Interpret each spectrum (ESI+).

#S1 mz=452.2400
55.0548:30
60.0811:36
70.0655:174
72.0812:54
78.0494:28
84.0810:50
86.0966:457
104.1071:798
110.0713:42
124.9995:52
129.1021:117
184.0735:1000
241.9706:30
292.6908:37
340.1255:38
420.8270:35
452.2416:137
Ion C20H39NO8P+, likely [M+H]+ of C20H38NO8P; structure open. Likely class: Glycerophospholipids. (p = 0.82). Observed at 3.6 min.
Fragment ions: 452.2416 C20H39NO8P+ precursor | 184.0735 C5H15NO4P+ | 124.9995 C2H6O4P+ | 104.1071 C5H14NO+ | 86.0966 C5H12N+ | 84.0810 C5H10N+ | 72.0812 C4H10N+ | 70.0655 C4H8N+

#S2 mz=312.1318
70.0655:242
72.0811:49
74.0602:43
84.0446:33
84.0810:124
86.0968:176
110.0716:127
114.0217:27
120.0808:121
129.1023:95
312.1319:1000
[M+Na]+ of C15H19N3O3; a weak lead is COC(=O)C(Cc1c[nH]c2ccccc12)NC(=O)C(C)N or something close to it. Likely class: Carboxylic acids and derivatives. This ion alone may not settle the call. (p = 0.63). Observed at 2.7 min.
Fragment ions: 312.1319 C15H19N3NaO3+ precursor | 129.1023 C6H13N2O+ | 120.0808 C8H10N+ | 110.0716 C5H8N3+ | 86.0968 C5H12N+ | 84.0810 C5H10N+ | 84.0446 C4H6NO+ | 74.0602 C3H8NO+ | 72.0811 C4H10N+ | 70.0655 C4H8N+

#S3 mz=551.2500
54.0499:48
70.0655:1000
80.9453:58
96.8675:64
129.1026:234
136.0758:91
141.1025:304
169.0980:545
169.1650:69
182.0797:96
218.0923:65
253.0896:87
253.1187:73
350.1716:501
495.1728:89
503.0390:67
Low-mass fragments fit 141.1025 C7H13N2O+, 136.0758 C8H10NO+, 129.1026 C6H13N2O+, 70.0655 C4H8N+. Possible markers: 70.0655 (proline immonium). Candidate ion formulas, none certain: C29H35N4O7+ (score 0.09, explains 76%). Observed at 0.7 min.

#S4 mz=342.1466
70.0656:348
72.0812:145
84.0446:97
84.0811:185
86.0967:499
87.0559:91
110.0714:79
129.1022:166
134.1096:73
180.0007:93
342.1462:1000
Ion C13H25N3NaO4S+, likely [M+Na]+ of C13H25N3O4S; structure open. This ion alone may not settle the call. (p = 0.75). Observed at 2.0 min.
Fragment ions: 342.1462 C13H25N3NaO4S+ precursor | 134.1096 C10H14+• | 129.1022 C6H13N2O+ | 110.0714 C5H8N3+ | 87.0559 C3H7N2O+ | 86.0967 C5H12N+ | 84.0811 C5H10N+ | 84.0446 C4H6NO+ | 72.0812 C4H10N+ | 70.0656 C4H8N+

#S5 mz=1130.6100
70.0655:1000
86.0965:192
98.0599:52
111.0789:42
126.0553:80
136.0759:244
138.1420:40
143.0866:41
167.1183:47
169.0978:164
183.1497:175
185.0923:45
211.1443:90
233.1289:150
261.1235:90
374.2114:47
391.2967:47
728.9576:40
Low-mass fragments fit 169.0978 C8H13N2O2+, 136.0759 C8H10NO+, 126.0553 C6H8NO2+, 98.0599 C5H8NO+, 86.0965 C5H12N+, 70.0655 C4H8N+. Possible markers: 136.0759 (tyrosine immonium), 86.0965 (leucine or isoleucine immonium), 70.0655 (proline immonium). Observed at 3.2 min.

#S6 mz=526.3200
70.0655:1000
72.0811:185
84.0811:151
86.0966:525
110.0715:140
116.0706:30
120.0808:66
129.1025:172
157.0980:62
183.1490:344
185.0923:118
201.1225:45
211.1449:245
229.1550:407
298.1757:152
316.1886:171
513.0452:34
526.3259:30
Low-mass fragments fit 157.0980 C7H13N2O2+, 129.1025 C6H13N2O+, 120.0808 C8H10N+, 110.0715 C5H8N3+, 86.0966 C5H12N+, 84.0811 C5H10N+, 72.0811 C4H10N+, 70.0655 C4H8N+. Possible markers: 86.0966 (leucine or isoleucine immonium), 84.0811 (lysine or pipecolate immonium), 70.0655 (proline immonium). Observed at 3.7 min.

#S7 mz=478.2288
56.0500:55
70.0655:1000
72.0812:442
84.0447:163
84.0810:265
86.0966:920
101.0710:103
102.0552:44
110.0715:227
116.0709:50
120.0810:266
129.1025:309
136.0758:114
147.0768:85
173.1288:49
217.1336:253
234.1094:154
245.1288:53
Ion C22H32N5O7+, likely [M+H]+ of C22H31N5O7; structure open. Likely class: Polypeptides. This scan alone may not settle the call. (p = 0.87). Observed at 3.0 min.
Fragment ions: 245.1288 C14H17N2O2+ | 234.1094 C8H16N3O5+ | 217.1336 C13H17N2O+ | 173.1288 C8H17N2O2+ | 147.0768 C5H11N2O3+ | 136.0758 C8H10NO+ | 129.1025 C6H13N2O+ | 120.0810 C8H10N+ | 116.0709 C5H10NO2+ | 110.0715 C5H8N3+ | 102.0552 C4H8NO2+ | 101.0710 C4H9N2O+ | 86.0966 C5H12N+ | 84.0810 C5H10N+ | 84.0447 C4H6NO+ | 72.0812 C4H10N+ | 70.0655 C4H8N+ | 56.0500 C3H6N+
Possible structures for C22H31N5O7 [M+H]+ (probability): NC(=O)CCC(NC(=O)C(CO)NC(=O)C(Cc1ccccc1)NC(=O)C1CCCN1)C(=O)O (in silico), p=0.18 | not listed, p=0.82

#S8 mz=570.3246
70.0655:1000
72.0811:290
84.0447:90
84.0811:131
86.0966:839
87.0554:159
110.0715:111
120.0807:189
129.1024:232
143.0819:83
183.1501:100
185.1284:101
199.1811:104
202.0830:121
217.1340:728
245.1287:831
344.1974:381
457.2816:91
Low-mass fragments fit 143.0819 C6H11N2O2+, 129.1024 C6H13N2O+, 120.0807 C8H10N+, 110.0715 C5H8N3+, 87.0554 C3H7N2O+, 86.0966 C5H12N+, 84.0811 C5H10N+, 84.0447 C4H6NO+, 72.0811 C4H10N+, 70.0655 C4H8N+. Possible markers: 120.0807 (phenylalanine immonium), 70.0655 (proline immonium). Observed at 3.5 min.

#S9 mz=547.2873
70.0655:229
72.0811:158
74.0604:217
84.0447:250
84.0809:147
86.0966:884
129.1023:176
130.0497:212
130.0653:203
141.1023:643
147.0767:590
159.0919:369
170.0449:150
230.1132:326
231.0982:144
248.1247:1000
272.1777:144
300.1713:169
Low-mass fragments fit 159.0919 C10H11N2+, 147.0767 C5H11N2O3+, 141.1023 C7H13N2O+, 130.0653 C9H8N+, 130.0497 C5H8NO3+, 129.1023 C6H13N2O+, 86.0966 C5H12N+, 84.0809 C5H10N+, 84.0447 C4H6NO+, 74.0604 C3H8NO+, 72.0811 C4H10N+, 70.0655 C4H8N+. Possible markers: 159.0919 (tryptophan immonium), 130.0653 (indole methylene), 86.0966 (leucine or isoleucine immonium). Candidate ion formulas, none certain: C26H39N6O7+ (score 0.21, explains 100%). Observed at 2.2 min.

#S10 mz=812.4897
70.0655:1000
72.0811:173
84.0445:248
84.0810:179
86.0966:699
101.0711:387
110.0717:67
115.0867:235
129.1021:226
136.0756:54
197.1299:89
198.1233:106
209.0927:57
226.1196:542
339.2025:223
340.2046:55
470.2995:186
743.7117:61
Low-mass fragments fit 136.0756 C8H10NO+, 129.1021 C6H13N2O+, 115.0867 C5H11N2O+, 110.0717 C5H8N3+, 101.0711 C4H9N2O+, 86.0966 C5H12N+, 84.0810 C5H10N+, 84.0445 C4H6NO+, 72.0811 C4H10N+, 70.0655 C4H8N+. Possible markers: 86.0966 (leucine or isoleucine immonium), 84.0810 (lysine or pipecolate immonium), 84.0445 (glutamate or glutamine fragment). Observed at 3.1 min.

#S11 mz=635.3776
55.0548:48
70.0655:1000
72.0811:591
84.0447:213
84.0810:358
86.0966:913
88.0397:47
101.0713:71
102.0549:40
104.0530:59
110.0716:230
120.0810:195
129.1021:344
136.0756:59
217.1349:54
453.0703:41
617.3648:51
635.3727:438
Ion formula probably C31H51N6O8+. This ion alone may not settle the call. (p = 0.69). Observed at 3.6 min.
Fragment ions: 635.3727 C31H51N6O8+ precursor | 617.3648 C31H49N6O7+ (loss of H2O) | 136.0756 C8H10NO+ | 129.1021 C6H13N2O+ | 120.0810 C8H10N+ | 110.0716 C5H8N3+ | 102.0549 C4H8NO2+ | 101.0713 C4H9N2O+ | 88.0397 C3H6NO2+ | 86.0966 C5H12N+ | 84.0810 C5H10N+ | 84.0447 C4H6NO+ | 72.0811 C4H10N+ | 70.0655 C4H8N+ | 55.0548 C4H7+

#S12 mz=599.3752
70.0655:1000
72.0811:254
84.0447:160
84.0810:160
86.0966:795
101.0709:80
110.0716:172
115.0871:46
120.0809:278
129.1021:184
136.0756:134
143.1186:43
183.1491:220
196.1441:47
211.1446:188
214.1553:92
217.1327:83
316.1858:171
Ion formula probably C28H51N6O8+. This ion alone may not settle the call. (p = 0.83). Observed at 3.3 min.
Fragment ions: 316.1858 C12H24N6O4+• | 214.1553 C10H20N3O2+ | 211.1446 C11H19N2O2+ | 196.1441 C10H18N3O+ | 183.1491 C10H19N2O+ | 143.1186 C7H15N2O+ | 136.0756 C8H10NO+ | 129.1021 C6H13N2O+ | 120.0809 C8H10N+ | 115.0871 C5H11N2O+ | 110.0716 C5H8N3+ | 101.0709 C4H9N2O+ | 86.0966 C5H12N+ | 84.0810 C5H10N+ | 84.0447 C4H6NO+ | 72.0811 C4H10N+ | 70.0655 C4H8N+

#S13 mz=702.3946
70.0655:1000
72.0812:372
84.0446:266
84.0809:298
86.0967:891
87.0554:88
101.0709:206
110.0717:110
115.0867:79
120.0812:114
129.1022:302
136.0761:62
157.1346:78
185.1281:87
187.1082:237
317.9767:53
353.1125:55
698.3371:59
Low-mass fragments fit 136.0761 C8H10NO+, 129.1022 C6H13N2O+, 120.0812 C8H10N+, 115.0867 C5H11N2O+, 110.0717 C5H8N3+, 101.0709 C4H9N2O+, 87.0554 C3H7N2O+, 86.0967 C5H12N+, 84.0809 C5H10N+, 84.0446 C4H6NO+, 72.0812 C4H10N+, 70.0655 C4H8N+. Possible markers: 86.0967 (leucine or isoleucine immonium), 84.0809 (lysine or pipecolate immonium), 84.0446 (glutamate or glutamine fragment). Observed at 2.8 min.

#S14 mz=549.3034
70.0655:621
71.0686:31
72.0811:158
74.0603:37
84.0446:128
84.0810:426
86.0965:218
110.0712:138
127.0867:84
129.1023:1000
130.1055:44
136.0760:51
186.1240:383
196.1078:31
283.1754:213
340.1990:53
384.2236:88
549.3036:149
Low-mass fragments fit 136.0760 C8H10NO+, 129.1023 C6H13N2O+, 127.0867 C6H11N2O+, 110.0712 C5H8N3+, 86.0965 C5H12N+, 84.0810 C5H10N+, 84.0446 C4H6NO+, 72.0811 C4H10N+, 70.0655 C4H8N+. Possible markers: 86.0965 (leucine or isoleucine immonium), 84.0810 (lysine or pipecolate immonium), 70.0655 (proline immonium). Candidate ion formulas, none certain: C26H41N6O7+ (score 0.27, explains 92%). Observed at 2.3 min.

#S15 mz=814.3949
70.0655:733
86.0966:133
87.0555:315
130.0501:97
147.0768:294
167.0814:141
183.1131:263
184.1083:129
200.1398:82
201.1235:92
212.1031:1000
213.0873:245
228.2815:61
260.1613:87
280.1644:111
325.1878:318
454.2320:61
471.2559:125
Low-mass fragments fit 147.0768 C5H11N2O3+, 130.0501 C5H8NO3+, 87.0555 C3H7N2O+, 86.0966 C5H12N+, 70.0655 C4H8N+. Possible markers: 70.0655 (proline immonium). Observed at 2.1 min.

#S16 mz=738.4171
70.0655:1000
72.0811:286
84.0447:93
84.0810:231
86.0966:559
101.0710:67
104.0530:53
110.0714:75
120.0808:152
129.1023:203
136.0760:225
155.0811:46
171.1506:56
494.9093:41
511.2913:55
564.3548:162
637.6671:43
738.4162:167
Ion C36H57N7NaO8+, likely [M+Na]+ of C36H57N7O8; structure open. Likely class: Polypeptides. This ion alone may not settle the call. (p = 0.83). Observed at 3.5 min.
Fragment ions: 738.4162 C36H57N7NaO8+ precursor | 155.0811 C7H11N2O2+ | 136.0760 C8H10NO+ | 129.1023 C6H13N2O+ | 120.0808 C8H10N+ | 110.0714 C5H8N3+ | 101.0710 C4H9N2O+ | 86.0966 C5H12N+ | 84.0810 C5H10N+ | 84.0447 C4H6NO+ | 72.0811 C4H10N+ | 70.0655 C4H8N+

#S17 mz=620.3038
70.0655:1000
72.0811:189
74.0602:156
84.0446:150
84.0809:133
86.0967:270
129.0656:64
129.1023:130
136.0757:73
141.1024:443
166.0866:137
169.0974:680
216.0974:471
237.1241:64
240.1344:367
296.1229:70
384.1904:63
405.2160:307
Ion C28H42N7O9+, likely [M+H]+ of C28H41N7O9; structure open. (p = 0.80). Observed at 2.4 min.
Fragment ions: 240.1344 C11H18N3O3+ | 237.1241 C12H17N2O3+ | 216.0974 C8H14N3O4+ | 169.0974 C8H13N2O2+ | 166.0866 C9H12NO2+ | 141.1024 C7H13N2O+ | 136.0757 C8H10NO+ | 129.1023 C6H13N2O+ | 129.0656 C5H9N2O2+ | 86.0967 C5H12N+ | 84.0809 C5H10N+ | 84.0446 C4H6NO+ | 74.0602 C3H8NO+ | 72.0811 C4H10N+ | 70.0655 C4H8N+

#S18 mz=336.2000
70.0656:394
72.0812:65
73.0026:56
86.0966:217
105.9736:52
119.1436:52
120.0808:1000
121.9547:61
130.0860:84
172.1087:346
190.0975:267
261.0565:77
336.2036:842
Low-mass fragments fit 120.0808 C8H10N+, 86.0966 C5H12N+, 72.0812 C4H10N+, 70.0656 C4H8N+. Possible markers: 120.0808 (phenylalanine immonium), 86.0966 (leucine or isoleucine immonium), 70.0656 (proline immonium). Observed at 0.7 min.

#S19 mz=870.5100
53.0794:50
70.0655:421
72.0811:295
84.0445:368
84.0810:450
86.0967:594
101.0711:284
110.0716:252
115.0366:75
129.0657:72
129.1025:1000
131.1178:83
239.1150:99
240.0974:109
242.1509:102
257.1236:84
Low-mass fragments fit 131.1178 C6H15N2O+, 129.1025 C6H13N2O+, 129.0657 C5H9N2O2+, 110.0716 C5H8N3+, 101.0711 C4H9N2O+, 86.0967 C5H12N+, 84.0810 C5H10N+, 84.0445 C4H6NO+, 72.0811 C4H10N+, 70.0655 C4H8N+. Possible markers: 110.0716 (histidine immonium), 86.0967 (leucine or isoleucine immonium), 84.0810 (lysine or pipecolate immonium). Observed at 2.9 min.

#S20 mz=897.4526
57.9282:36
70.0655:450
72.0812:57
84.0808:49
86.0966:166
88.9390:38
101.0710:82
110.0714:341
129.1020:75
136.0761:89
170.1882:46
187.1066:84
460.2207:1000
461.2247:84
[2M+Na]+ of C25H31N3O4; a weak lead is Dicoumaroyl Spermidine, O=C(C=Cc1ccc(O)cc1)NCCCCNCCCNC(=O)C=Cc1ccc(O)cc1 or something close to it. This ion alone may not settle the call. (p = 0.51). Observed at 2.9 min.
Fragment ions: 136.0761 C8H10NO+ | 129.1020 C6H13N2O+ | 110.0714 C5H8N3+ | 101.0710 C4H9N2O+ | 86.0966 C5H12N+ | 84.0808 C5H10N+ | 72.0812 C4H10N+ | 70.0655 C4H8N+

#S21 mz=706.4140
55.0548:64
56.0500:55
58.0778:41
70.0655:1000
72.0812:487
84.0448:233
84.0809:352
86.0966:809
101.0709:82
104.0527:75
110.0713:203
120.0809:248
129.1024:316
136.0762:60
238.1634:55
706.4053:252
Low-mass fragments fit 136.0762 C8H10NO+, 129.1024 C6H13N2O+, 120.0809 C8H10N+, 110.0713 C5H8N3+, 101.0709 C4H9N2O+, 86.0966 C5H12N+, 84.0809 C5H10N+, 84.0448 C4H6NO+, 72.0812 C4H10N+, 70.0655 C4H8N+, 56.0500 C3H6N+, 55.0548 C4H7+. Possible markers: 120.0809 (phenylalanine immonium), 110.0713 (histidine immonium), 86.0966 (leucine or isoleucine immonium). Observed at 3.6 min.

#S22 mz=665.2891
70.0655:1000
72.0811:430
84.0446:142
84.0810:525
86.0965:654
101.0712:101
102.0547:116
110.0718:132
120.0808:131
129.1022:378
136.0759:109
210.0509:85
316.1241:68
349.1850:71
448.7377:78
Low-mass fragments fit 136.0759 C8H10NO+, 129.1022 C6H13N2O+, 120.0808 C8H10N+, 110.0718 C5H8N3+, 102.0547 C4H8NO2+, 101.0712 C4H9N2O+, 86.0965 C5H12N+, 84.0810 C5H10N+, 84.0446 C4H6NO+, 72.0811 C4H10N+, 70.0655 C4H8N+. Possible markers: 86.0965 (leucine or isoleucine immonium), 84.0810 (lysine or pipecolate immonium), 70.0655 (proline immonium). Observed at 2.6 min.

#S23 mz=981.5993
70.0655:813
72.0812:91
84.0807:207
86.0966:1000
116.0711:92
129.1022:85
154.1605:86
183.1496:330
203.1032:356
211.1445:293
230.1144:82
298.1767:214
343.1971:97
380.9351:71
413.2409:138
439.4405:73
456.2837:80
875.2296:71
Low-mass fragments fit 129.1022 C6H13N2O+, 116.0711 C5H10NO2+, 86.0966 C5H12N+, 84.0807 C5H10N+, 72.0812 C4H10N+, 70.0655 C4H8N+. Possible markers: 86.0966 (leucine or isoleucine immonium), 84.0807 (lysine or pipecolate immonium), 70.0655 (proline immonium). Observed at 3.6 min.

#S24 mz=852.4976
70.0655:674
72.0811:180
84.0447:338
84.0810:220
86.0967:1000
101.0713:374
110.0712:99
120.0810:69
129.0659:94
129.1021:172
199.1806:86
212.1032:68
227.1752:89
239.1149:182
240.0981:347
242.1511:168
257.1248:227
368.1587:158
Low-mass fragments fit 129.1021 C6H13N2O+, 129.0659 C5H9N2O2+, 120.0810 C8H10N+, 110.0712 C5H8N3+, 101.0713 C4H9N2O+, 86.0967 C5H12N+, 84.0810 C5H10N+, 84.0447 C4H6NO+, 72.0811 C4H10N+, 70.0655 C4H8N+. Possible markers: 86.0967 (leucine or isoleucine immonium), 84.0810 (lysine or pipecolate immonium), 84.0447 (glutamate or glutamine fragment). Observed at 3.3 min.

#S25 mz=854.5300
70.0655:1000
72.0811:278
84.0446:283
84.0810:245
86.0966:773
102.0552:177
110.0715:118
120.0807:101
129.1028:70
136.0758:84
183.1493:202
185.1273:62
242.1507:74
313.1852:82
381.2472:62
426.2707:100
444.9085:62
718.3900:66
Low-mass fragments fit 136.0758 C8H10NO+, 129.1028 C6H13N2O+, 120.0807 C8H10N+, 110.0715 C5H8N3+, 102.0552 C4H8NO2+, 86.0966 C5H12N+, 84.0810 C5H10N+, 84.0446 C4H6NO+, 72.0811 C4H10N+, 70.0655 C4H8N+. Possible markers: 86.0966 (leucine or isoleucine immonium), 84.0810 (lysine or pipecolate immonium), 84.0446 (glutamate or glutamine fragment). Observed at 3.5 min.

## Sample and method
Source: Mus musculus
Acquired on: Q Exactive
Extract: methanol-water (1:1)
Method: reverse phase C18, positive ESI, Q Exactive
Project: ABX 3D Mouse Plates 1-16
Keywords: 3DMouse
Repository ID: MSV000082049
